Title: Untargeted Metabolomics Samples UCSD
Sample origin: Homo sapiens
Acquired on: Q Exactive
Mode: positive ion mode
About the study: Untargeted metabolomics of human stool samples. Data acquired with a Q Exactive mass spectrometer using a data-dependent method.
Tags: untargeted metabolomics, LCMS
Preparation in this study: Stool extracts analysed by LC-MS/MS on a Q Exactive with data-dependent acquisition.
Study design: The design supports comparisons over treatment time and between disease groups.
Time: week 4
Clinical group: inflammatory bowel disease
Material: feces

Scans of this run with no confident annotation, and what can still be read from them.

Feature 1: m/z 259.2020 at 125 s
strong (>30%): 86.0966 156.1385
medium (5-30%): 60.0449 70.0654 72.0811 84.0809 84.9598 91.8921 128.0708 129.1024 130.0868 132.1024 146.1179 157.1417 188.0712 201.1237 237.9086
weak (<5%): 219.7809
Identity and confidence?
Likely formula C13H26N2O3 ([M+H]+, ion C13H27N2O3+). Likely class: Carboxylic acids and derivatives. Confidence 0.81.
Peaks: 60.0449: C2H6NO+ | 70.0654: C4H8N+ | 72.0811: C4H10N+ | 84.0809: C5H10N+ | 86.0966: C5H12N+ | 128.0708: C6H10NO2+ | 129.1024: C6H13N2O+ | 130.0868: C6H12NO2+ | 132.1024: C6H14NO2+ | 146.1179: C7H16NO2+ | 156.1385: C9H18NO+ | 201.1237: C9H17N2O3+

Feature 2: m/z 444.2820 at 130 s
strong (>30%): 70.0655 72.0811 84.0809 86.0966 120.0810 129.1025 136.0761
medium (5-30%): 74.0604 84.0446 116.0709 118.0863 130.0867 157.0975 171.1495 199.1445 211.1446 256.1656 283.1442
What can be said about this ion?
Ion formula probably C20H38N5O6+. Confidence 0.50.
Peaks: 70.0655: C4H8N+ | 72.0811: C4H10N+ | 74.0604: C3H8NO+ | 84.0446: C4H6NO+ | 84.0809: C5H10N+ | 86.0966: C5H12N+ | 116.0709: C5H10NO2+ | 118.0863: C5H12NO2+ | 120.0810: C8H10N+ | 129.1025: C6H13N2O+ | 130.0867: C6H12NO2+ | 136.0761: C8H10NO+ | 157.0975: C7H13N2O2+ | 171.1495: C9H19N2O+ | 199.1445: C10H19N2O2+ | 211.1446: C11H19N2O2+ | 256.1656: C12H22N3O3+ | 283.1442: C17H19N2O2+

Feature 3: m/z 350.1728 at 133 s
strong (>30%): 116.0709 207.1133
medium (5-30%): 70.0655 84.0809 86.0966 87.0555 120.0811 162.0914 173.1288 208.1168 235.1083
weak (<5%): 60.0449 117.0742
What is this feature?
[M+H]+ of C17H23N3O5; probably Ser-Phe-Pro, NC(CO)C(=O)NC(Cc1ccccc1)C(=O)N1CCCC1C(=O)O or a near isomer. Confidence 0.74.
Chance of each structure for C17H23N3O5 [M+H]+: 74% Ser-Phe-Pro, NC(CO)C(=O)NC(Cc1ccccc1)C(=O)N1CCCC1C(=O)O | 26% not listed
Peaks: 60.0449: C2H6NO+ | 70.0655: C4H8N+ | 84.0809: C5H10N+ | 86.0966: C5H12N+ | 87.0555: C3H7N2O+ | 116.0709: C5H10NO2+ | 120.0811: C8H10N+ | 162.0914: C10H12NO+ | 173.1288: C8H17N2O2+ | 207.1133: C11H15N2O2+ | 235.1083: C12H15N2O3+
